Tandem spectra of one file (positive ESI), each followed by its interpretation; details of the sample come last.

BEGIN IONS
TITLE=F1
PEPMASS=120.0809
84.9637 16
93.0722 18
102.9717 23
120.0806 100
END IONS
Composition C8H10N+; not identified further. This scan alone may not settle the call. RT = 0.8 min

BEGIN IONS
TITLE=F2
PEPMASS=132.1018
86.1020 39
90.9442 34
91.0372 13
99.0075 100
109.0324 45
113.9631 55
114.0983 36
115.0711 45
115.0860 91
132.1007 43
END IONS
Tentative composition C6H14NO2+. Much of the strong signal is not assigned to this ion. RT = 0.8 min

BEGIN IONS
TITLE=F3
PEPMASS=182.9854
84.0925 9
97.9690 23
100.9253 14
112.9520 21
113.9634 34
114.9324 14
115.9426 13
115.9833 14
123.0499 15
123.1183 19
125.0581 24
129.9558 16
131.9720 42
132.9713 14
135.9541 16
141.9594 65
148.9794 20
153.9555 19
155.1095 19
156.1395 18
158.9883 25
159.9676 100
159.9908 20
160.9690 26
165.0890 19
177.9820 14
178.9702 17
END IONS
Reads as inorganic or metal-containing ion. This scan alone may not settle the call. Estimated probability 0.78. RT = 0.9 min

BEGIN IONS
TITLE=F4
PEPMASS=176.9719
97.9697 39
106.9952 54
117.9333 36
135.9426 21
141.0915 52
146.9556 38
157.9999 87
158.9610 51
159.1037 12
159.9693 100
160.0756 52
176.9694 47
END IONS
[M+H]+ of CH6O6P2; best candidate, uncertain: Medronic acid, O=P(O)(O)CP(=O)(O)O. Much of the strong signal is not assigned to this ion. RT = 0.9 min

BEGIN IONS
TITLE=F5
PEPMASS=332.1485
107.0735 15
149.0587 100 C9H9O2+
201.1656 12
203.0619 5
215.9247 14
266.9054 18
279.0285 22
280.8378 10
313.2754 17
315.1148 13
END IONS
Likely formula C18H18O5 ([M+NH4]+, ion C18H22NO5+). This scan alone may not settle the call. Estimated probability 0.71. RT = 1.0 min.
Ranked candidates for C18H18O5 [M+NH4]+: Diethylene glycol dibenzoate, O=C(OCCOCCOC(=O)c1ccccc1)c1ccccc1, p=0.32; something else, p=0.68

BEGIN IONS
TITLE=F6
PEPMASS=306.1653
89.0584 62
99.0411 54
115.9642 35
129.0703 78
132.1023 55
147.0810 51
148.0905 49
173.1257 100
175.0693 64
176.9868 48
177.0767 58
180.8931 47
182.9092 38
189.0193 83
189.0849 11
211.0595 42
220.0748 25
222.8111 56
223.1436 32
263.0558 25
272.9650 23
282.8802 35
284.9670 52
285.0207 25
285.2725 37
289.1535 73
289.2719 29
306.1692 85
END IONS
Small ions: 129.0703 C10H9+, 89.0584 C4H9O2+. RT = 1.0 min

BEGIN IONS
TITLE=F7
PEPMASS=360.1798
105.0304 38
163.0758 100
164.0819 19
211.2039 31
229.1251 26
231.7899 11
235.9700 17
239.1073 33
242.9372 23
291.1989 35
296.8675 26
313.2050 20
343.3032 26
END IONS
Tentative composition C20H26NO5+. This scan alone may not settle the call. Much of the strong signal is not assigned to this ion. RT = 1.0 min

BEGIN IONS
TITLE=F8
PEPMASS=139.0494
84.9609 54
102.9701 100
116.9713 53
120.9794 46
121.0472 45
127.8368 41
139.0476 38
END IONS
Tentative composition C6H7N2O2+. Much of the strong signal is not assigned to this ion. RT = 1.0 min

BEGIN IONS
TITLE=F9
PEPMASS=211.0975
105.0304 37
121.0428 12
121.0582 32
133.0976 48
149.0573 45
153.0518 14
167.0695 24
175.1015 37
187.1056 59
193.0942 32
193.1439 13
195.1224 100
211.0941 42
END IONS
Tentative composition C11H15O4+. This scan alone may not settle the call. Much of the strong signal is not assigned to this ion. RT = 1.0 min

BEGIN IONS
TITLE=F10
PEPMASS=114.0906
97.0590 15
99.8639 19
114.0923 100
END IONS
Tentative composition C6H12NO+. This scan alone may not settle the call. RT = 1.1 min

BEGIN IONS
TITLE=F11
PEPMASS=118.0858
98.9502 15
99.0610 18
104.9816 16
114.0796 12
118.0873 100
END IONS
Tentative composition C5H12NO2+. This scan alone may not settle the call. RT = 1.1 min

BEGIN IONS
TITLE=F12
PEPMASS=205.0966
117.0715 4
118.0662 4 C8H8N+ (*c1c[nH]c2ccccc12)
130.0694 4
132.0830 2
134.0303 4
142.0713 3
144.0805 4
146.0597 37 C9H8NO+ (C2H5NO lost)
147.0626 3
156.8278 3
159.0914 7 C10H11N2+ tryptophan immonium
160.0607 4
169.0887 4
170.0607 6 C11H8NO+ (H2O + NH3 lost)
170.0868 3
187.1356 4
188.0704 100 C11H10NO2+ (NH3 lost)
188.2367 3
189.0732 15
205.0961 23 C11H13N2O2+ precursor
END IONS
Likely Tryptophan, NC(Cc1c[nH]c2ccccc12)C(=O)O (C11H12N2O2, [M+H]+). Likely class: Indoles and derivatives. This scan alone may not settle the call. Estimated probability 0.72. RT = 1.1 min.
Ranked candidates for C11H12N2O2 [M+H]+: Tryptophan, NC(Cc1c[nH]c2ccccc12)C(=O)O, p=0.72; something else, p=0.28

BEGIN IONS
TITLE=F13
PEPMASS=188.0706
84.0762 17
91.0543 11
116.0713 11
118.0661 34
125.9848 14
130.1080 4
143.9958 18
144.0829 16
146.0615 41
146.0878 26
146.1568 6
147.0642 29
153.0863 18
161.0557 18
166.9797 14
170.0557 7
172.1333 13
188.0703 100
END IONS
Composition C11H10NO2+; not identified further. RT = 1.1 min

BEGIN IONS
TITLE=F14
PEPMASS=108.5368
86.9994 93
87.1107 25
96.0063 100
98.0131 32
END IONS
Reads as inorganic or metal-containing ion. This scan alone may not settle the call. Estimated probability 0.70. RT = 1.2 min

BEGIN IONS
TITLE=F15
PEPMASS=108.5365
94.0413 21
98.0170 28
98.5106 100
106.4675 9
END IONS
Reads as inorganic or metal-containing ion. This scan alone may not settle the call. Estimated probability 0.61. RT = 1.2 min

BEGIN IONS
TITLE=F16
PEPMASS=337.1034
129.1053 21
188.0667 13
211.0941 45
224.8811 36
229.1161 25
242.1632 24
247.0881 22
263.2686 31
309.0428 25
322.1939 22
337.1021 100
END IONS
Tentative composition C18H18NaO5+. Another ion of the same compound would help confirm this. Much of the strong signal is not assigned to this ion. RT = 1.3 min

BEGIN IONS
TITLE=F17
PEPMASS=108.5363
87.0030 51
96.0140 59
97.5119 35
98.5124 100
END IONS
Reads as inorganic or metal-containing ion. This scan alone may not settle the call. Estimated probability 0.73. RT = 1.3 min

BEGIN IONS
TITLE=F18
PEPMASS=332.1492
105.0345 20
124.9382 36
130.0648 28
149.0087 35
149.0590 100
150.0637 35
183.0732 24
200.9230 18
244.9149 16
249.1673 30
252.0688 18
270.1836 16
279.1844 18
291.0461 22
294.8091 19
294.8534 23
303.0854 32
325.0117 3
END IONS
Tentative composition C18H22NO5+. This scan alone may not settle the call. Much of the strong signal is not assigned to this ion. RT = 1.3 min

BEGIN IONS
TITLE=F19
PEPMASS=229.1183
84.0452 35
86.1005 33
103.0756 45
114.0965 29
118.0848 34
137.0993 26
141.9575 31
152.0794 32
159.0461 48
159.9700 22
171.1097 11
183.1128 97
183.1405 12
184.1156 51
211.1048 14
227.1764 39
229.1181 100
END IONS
[M+H]+ of C10H16N2O4; a weak lead is Pyroglutamylvaline, CC(C)C(NC(=O)C1CCC(=O)N1)C(=O)O or something close to it. RT = 1.3 min

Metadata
Species: Homo sapiens
Acquired on: maXis
Time: week 9
Treatment: personal products resumed
Method: C18 positive ESI, maXis Q-TOF
Clinical group: healthy
Material: skin swab, Foot
Data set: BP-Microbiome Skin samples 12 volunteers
